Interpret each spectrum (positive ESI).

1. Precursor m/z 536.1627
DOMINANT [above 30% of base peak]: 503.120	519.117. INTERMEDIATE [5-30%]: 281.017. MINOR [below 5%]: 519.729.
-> Likely siloxane background ion. This scan alone may not settle the call. Confidence 0.93. Retention 0.0 min.

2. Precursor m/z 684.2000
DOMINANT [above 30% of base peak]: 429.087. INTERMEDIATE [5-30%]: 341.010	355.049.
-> Likely siloxane background ion. This scan alone may not settle the call. Confidence 0.93. Retention 0.1 min.

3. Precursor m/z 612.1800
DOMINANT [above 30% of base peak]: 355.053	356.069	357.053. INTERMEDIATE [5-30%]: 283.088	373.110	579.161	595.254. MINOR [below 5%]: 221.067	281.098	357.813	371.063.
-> Likely siloxane background ion. This scan alone may not settle the call. Confidence 0.89. Retention 0.1 min.

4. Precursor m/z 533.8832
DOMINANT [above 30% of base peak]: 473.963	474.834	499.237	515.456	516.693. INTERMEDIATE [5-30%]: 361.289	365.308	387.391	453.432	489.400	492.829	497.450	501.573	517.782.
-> Likely inorganic or metal-containing ion. This scan alone may not settle the call. Confidence 0.78. Retention 0.2 min.

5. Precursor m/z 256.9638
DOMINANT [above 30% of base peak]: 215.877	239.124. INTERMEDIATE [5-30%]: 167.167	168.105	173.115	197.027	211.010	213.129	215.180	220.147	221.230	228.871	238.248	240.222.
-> Likely inorganic or metal-containing ion. This scan alone may not settle the call. Confidence 0.78. Retention 0.2 min.

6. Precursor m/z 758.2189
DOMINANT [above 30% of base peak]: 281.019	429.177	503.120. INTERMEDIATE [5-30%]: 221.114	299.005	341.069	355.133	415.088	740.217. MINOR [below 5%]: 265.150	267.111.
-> Likely siloxane background ion. This scan alone may not settle the call. Confidence 0.93. Retention 0.2 min.

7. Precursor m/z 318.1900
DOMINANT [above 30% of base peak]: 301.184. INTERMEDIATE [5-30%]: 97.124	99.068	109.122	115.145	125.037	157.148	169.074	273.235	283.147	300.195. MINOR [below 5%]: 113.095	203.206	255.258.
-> The ion is C15H28NO6+. This scan alone may not settle the call. Some main peaks are unassigned, so the spectrum may be mixed. Retention 0.3 min.

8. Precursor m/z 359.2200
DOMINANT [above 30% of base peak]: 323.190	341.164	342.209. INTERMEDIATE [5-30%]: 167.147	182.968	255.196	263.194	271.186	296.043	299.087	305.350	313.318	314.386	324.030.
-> Best ion formula, uncertain: C22H31O4+. Some main peaks are unassigned, so the spectrum may be mixed. Retention 0.4 min.

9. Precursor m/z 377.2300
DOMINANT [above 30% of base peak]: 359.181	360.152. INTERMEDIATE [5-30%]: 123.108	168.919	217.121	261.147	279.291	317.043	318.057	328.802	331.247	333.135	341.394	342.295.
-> Best ion formula, uncertain: C20H34NaO5+. This scan alone may not settle the call. Some main peaks are unassigned, so the spectrum may be mixed. Retention 0.5 min.

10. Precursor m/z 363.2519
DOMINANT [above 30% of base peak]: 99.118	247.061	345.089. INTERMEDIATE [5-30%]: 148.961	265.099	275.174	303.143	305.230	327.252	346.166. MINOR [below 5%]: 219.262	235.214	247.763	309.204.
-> The ion is C22H35O4+. This scan alone may not settle the call. Some main peaks are unassigned, so the spectrum may be mixed. Retention 0.5 min.

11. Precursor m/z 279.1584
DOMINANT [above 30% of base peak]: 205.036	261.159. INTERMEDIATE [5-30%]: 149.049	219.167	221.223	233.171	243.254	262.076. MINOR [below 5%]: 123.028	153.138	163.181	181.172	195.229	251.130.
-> The ion is C16H23O4+. This scan alone may not settle the call. Some main peaks are unassigned, so the spectrum may be mixed. Retention 0.5 min.

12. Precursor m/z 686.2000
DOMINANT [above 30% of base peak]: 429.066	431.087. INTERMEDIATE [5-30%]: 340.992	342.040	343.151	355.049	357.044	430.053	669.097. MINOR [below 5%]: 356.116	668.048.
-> Likely siloxane background ion. This scan alone may not settle the call. Confidence 0.93. Retention 0.6 min.

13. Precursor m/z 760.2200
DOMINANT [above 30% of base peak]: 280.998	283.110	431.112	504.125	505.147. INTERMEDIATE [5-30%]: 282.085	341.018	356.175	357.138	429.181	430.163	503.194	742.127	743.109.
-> Likely siloxane background ion. This scan alone may not settle the call. Confidence 0.93. Retention 0.7 min.

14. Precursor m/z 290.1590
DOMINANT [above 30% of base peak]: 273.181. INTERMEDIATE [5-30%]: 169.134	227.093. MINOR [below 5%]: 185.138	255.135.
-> The ion is C13H24NO6+. This scan alone may not settle the call. Some main peaks are unassigned, so the spectrum may be mixed. Retention 0.7 min.

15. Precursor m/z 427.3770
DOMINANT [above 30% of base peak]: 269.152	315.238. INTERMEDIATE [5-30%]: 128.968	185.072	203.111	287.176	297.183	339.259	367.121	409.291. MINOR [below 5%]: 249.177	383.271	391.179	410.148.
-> Best ion formula, uncertain: C26H51O4+. This scan alone may not settle the call. Some main peaks are unassigned, so the spectrum may be mixed. Retention 0.8 min.

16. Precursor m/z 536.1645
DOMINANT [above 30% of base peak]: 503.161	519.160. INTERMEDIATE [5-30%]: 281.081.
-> Likely siloxane background ion. This scan alone may not settle the call. Confidence 0.93. Retention 1.1 min.

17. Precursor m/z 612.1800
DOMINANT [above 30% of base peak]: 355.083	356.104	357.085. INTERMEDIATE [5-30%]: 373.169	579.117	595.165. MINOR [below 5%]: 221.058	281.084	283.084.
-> Likely siloxane background ion. This scan alone may not settle the call. Confidence 0.86. Retention 1.2 min.

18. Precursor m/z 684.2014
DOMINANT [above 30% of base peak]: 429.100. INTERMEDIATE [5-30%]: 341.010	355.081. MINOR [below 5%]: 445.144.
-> Likely siloxane background ion. This scan alone may not settle the call. Confidence 0.93. Retention 1.2 min.

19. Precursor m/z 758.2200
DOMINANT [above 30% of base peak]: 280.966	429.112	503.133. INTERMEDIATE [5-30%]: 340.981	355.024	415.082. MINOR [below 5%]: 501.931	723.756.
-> Likely siloxane background ion. This scan alone may not settle the call. Confidence 0.93. Retention 1.3 min.

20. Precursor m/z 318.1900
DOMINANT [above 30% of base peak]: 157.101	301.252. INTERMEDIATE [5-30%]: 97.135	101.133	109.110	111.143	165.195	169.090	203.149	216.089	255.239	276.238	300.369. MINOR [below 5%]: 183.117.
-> The ion is C15H28NO6+. This scan alone may not settle the call. Some main peaks are unassigned, so the spectrum may be mixed. Retention 1.4 min.

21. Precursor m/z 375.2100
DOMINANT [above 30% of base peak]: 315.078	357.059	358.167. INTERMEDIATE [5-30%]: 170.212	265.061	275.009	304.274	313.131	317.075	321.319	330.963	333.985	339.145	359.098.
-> Best ion formula, uncertain: C20H32NaO5+. This scan alone may not settle the call. Some main peaks are unassigned, so the spectrum may be mixed. Retention 1.5 min.

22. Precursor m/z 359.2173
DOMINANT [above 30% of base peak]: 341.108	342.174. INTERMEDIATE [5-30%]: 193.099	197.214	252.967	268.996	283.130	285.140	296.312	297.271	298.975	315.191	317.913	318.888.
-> Best ion formula, uncertain: C20H32NaO4+. Some main peaks are unassigned, so the spectrum may be mixed. Retention 1.5 min.

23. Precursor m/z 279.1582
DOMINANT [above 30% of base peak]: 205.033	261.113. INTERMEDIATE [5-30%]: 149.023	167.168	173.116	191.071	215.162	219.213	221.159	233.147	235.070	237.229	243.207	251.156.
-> The ion is C16H23O4+. This scan alone may not settle the call. Some main peaks are unassigned, so the spectrum may be mixed. Retention 1.6 min.

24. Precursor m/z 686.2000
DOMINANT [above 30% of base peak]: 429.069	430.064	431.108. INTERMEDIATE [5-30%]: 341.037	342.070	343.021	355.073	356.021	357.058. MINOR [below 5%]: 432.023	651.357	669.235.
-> Likely siloxane background ion. This scan alone may not settle the call. Confidence 0.93. Retention 1.6 min.

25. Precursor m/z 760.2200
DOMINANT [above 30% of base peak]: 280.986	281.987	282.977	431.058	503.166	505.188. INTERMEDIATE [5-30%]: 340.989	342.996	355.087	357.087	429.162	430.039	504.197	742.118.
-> Likely siloxane background ion. This scan alone may not settle the call. Confidence 0.93. Retention 1.7 min.

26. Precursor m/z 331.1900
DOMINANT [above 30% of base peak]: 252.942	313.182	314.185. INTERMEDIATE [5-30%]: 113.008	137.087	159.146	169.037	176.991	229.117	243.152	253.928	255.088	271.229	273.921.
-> Best ion formula, uncertain: C20H27O4+. This scan alone may not settle the call. Some main peaks are unassigned, so the spectrum may be mixed. Retention 1.8 min.

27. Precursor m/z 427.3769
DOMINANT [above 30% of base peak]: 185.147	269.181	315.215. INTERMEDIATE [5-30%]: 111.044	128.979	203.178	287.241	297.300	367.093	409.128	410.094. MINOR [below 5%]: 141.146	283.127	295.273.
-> Best ion formula, uncertain: C26H51O4+. This scan alone may not settle the call. Some main peaks are unassigned, so the spectrum may be mixed. Retention 1.8 min.

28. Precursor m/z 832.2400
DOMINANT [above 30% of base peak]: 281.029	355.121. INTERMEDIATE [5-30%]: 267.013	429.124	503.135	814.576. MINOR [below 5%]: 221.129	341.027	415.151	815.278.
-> Likely siloxane background ion. This scan alone may not settle the call. Confidence 0.90. Retention 1.9 min.

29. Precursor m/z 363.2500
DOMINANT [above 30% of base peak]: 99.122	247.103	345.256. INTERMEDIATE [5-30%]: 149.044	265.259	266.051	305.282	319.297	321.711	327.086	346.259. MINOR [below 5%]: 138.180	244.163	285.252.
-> Best ion formula, uncertain: C22H35O4+. This scan alone may not settle the call. Some main peaks are unassigned, so the spectrum may be mixed. Retention 2.0 min.

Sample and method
Species: Homo sapiens
Acquired on: LTQ Orbitrap Velos
Preparation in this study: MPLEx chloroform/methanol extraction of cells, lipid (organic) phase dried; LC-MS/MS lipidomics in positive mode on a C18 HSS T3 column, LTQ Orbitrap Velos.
Treatment: mock infection (control)
Time: 0 h
Material: primary lung fibroblasts
Method: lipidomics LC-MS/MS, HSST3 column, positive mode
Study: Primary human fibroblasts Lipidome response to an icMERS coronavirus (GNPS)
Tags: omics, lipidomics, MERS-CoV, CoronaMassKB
